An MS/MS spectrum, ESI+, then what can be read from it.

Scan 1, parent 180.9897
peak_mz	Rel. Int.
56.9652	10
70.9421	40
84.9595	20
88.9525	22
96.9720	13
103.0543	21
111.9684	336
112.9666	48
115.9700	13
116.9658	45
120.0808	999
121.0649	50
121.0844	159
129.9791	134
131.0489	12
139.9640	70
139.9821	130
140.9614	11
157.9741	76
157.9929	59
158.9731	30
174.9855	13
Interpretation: Likely inorganic or metal-containing ion. (p = 0.80). Retention time: 1.3 min.

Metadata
Sample origin: Mus musculus
Acquired on: Q Exactive
Study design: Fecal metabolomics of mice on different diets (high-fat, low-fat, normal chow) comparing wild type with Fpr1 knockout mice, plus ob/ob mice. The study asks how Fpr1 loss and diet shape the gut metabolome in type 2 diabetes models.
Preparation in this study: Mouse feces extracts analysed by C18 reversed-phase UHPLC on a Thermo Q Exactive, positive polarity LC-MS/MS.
Medium: high-fat diet
Genotype: Fpr1 knockout
Material: feces
Title: SEED - Fpr1
